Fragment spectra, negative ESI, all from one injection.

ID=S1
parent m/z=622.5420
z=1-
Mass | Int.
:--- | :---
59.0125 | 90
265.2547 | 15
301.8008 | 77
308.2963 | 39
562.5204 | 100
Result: Tentative composition C38H72NO5-. It comes off at 6.1 min. CE 40.

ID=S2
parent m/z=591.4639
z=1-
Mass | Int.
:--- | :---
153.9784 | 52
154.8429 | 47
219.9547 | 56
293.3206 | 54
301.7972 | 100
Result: Tentative composition C36H63O6-. Much of the strong signal is not assigned to this ion. It comes off at 6.3 min. CE 40.

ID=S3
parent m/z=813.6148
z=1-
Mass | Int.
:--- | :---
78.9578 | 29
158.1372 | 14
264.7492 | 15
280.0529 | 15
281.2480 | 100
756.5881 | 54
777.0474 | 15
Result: Tentative composition C45H86N2O8P-. This scan alone may not settle the call. It comes off at 6.3 min. CE 40.

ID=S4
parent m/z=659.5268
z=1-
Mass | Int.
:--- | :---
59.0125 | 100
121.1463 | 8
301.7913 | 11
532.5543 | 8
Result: Tentative composition C41H71O6-. It comes off at 7.1 min. CE 40.

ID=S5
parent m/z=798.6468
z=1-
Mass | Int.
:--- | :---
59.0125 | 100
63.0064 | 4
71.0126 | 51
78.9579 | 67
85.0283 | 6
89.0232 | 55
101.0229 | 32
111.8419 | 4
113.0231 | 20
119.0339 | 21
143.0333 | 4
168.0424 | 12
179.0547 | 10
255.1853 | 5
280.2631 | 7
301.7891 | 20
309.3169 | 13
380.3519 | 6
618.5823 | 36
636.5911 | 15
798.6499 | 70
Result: Tentative composition C46H88NO9-. Another ion of the same compound would help confirm this. It comes off at 7.2 min. CE 40.

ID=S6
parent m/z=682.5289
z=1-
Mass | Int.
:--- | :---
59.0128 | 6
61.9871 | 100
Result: Likely inorganic or metal-containing ion. Estimated probability 0.65. It comes off at 7.3 min. CE 40.

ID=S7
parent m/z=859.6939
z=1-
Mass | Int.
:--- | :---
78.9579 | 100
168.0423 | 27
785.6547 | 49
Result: Composition C48H96N2O8P-; not identified further. It comes off at 7.5 min. CE 40.

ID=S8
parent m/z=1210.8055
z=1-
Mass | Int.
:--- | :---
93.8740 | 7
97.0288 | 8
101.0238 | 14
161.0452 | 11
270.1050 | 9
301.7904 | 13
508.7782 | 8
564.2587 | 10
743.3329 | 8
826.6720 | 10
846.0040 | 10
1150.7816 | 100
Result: Precursor loses C2H4O2 to 1150.7816. It comes off at 7.5 min. CE 40.

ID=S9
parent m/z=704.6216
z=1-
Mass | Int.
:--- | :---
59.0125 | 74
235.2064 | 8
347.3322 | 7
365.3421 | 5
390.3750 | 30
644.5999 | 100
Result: Composition C44H82NO5-; not identified further. It comes off at 7.5 min. CE 40.

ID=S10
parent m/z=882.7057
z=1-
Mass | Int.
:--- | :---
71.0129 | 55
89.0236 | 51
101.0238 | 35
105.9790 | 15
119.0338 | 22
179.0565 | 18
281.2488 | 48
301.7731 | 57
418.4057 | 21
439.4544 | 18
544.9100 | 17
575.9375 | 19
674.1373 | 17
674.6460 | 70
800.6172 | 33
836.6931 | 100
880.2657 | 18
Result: Tentative composition C51H96NO10-. Estimated probability 0.83. It comes off at 8.0 min. CE 40.
Peak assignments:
800.6172 = C49H84O8-•
674.6460 = C44H84NO3-
418.4057 = C28H52NO-
281.2488 = C18H33O2-
179.0565 = C6H11O6-
105.9790 = CNO5-
101.0238 = C4H5O3-
89.0236 = C3H5O3-
71.0129 = C3H3O2-

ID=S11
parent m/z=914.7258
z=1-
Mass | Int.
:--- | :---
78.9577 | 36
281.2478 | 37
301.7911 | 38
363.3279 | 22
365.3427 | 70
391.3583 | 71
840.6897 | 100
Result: Composition C52H101NO9P-; not identified further. Estimated probability 0.96. It comes off at 8.2 min. CE 40.
Peak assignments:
391.3583 = C26H47O2-
365.3427 = C24H45O2-
281.2478 = C18H33O2-

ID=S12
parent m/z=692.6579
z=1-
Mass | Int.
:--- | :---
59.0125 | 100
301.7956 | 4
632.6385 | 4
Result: Tentative composition C44H86NO4-. Another ion of the same compound would help confirm this. It comes off at 8.8 min. CE 40.

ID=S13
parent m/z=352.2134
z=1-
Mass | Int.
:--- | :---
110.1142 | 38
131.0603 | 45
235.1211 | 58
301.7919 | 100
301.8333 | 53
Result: Tentative composition C19H30NO5-. Much of the strong signal is not assigned to this ion. It comes off at 9.5 min. CE 40.

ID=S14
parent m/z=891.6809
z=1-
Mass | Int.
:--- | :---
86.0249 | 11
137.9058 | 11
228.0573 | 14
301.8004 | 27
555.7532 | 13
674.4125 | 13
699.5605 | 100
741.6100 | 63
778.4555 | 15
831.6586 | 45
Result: Precursor loses C2H4O2 to 831.6586. It comes off at 11.1 min. CE 40.

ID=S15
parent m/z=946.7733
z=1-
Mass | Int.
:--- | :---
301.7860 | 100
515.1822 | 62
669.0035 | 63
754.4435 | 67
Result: Tentative composition C57H104NO9-. Much of the strong signal is not assigned to this ion. It comes off at 11.2 min. CE 40.

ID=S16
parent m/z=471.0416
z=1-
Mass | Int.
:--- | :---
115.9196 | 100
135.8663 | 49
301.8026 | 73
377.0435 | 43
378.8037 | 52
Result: Likely inorganic or metal-containing ion. Estimated probability 0.65. It comes off at 12.7 min. CE 40.

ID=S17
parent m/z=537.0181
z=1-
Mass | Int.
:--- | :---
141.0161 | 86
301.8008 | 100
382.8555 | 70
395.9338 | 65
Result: Likely inorganic or metal-containing ion. Estimated probability 0.65. It comes off at 12.8 min. CE 40.

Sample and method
Source: Homo sapiens
Instrument: Thermo Q Exactive HF hybrid Orbitrap
Material: A549 cells
Time: 4 days
Treatment: mock infection (DMEM only)
Strain: A549
Data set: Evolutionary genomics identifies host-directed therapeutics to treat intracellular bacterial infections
